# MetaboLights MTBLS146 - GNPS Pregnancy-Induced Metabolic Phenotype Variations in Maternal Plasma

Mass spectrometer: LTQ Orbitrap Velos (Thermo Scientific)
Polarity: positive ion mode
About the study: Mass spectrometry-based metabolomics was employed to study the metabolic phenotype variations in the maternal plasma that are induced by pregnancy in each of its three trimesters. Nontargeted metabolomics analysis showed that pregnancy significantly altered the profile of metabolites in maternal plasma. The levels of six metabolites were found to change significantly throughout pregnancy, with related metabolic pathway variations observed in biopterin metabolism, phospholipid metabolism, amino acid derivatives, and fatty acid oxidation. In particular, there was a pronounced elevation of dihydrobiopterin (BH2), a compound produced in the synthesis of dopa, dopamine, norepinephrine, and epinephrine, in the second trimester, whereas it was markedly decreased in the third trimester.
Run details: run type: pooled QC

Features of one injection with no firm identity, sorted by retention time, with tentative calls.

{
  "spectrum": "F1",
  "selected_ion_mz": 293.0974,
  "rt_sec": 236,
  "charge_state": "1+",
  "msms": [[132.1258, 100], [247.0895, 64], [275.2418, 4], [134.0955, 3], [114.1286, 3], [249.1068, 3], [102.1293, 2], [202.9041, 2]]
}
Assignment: Ion formula probably C10H17N2O8+. Another ion of the same compound would help confirm this.

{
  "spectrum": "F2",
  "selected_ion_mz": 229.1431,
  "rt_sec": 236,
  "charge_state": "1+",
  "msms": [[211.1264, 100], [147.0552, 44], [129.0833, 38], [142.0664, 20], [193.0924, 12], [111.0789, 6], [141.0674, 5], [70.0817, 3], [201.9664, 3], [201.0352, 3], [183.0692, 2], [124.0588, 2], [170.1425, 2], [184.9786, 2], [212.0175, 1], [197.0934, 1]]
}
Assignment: Ion formula probably C12H21O4+. A better scan would help confirm this. Much of the strong signal is not assigned to this ion.

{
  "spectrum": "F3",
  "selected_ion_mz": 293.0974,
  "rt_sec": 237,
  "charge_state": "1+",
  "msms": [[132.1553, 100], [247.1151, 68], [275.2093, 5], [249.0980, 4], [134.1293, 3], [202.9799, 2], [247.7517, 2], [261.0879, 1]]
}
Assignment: Likely metal adduct ion. A better scan would help confirm this.

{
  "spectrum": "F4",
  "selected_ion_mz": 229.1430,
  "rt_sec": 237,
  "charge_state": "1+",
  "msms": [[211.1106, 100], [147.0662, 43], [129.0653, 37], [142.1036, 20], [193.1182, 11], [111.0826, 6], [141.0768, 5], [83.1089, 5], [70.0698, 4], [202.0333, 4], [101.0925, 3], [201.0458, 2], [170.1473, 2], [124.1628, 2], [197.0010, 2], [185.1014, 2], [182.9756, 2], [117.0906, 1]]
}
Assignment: The ion is C12H21O4+. A better scan would help confirm this. Much of the strong signal is not assigned to this ion.

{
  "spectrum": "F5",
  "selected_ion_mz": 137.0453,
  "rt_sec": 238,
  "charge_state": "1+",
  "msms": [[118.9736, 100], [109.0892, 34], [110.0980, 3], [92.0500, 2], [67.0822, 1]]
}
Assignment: Ion formula probably C5H5N4O+. A better scan would help confirm this. Much of the strong signal is not assigned to this ion.

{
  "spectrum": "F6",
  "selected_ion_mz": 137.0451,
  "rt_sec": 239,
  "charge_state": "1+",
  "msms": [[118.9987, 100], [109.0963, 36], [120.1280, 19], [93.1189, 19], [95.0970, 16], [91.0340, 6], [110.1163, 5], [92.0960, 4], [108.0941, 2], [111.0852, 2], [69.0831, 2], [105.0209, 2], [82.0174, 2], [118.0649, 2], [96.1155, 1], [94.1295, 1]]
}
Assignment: Ion formula probably C5H5N4O+. A better scan would help confirm this. Much of the strong signal is not assigned to this ion.

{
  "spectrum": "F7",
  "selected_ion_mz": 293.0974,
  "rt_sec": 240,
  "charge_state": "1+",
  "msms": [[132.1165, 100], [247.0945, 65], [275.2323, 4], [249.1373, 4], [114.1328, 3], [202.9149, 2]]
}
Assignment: Ion formula probably C10H17N2O8+. Another ion of the same compound would help confirm this. Much of the strong signal is not assigned to this ion.

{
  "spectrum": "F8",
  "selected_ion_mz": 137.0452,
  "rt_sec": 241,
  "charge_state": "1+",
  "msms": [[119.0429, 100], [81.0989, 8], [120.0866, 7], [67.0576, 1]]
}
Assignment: Ion formula probably C4H9O5+. A better scan would help confirm this. Much of the strong signal is not assigned to this ion.
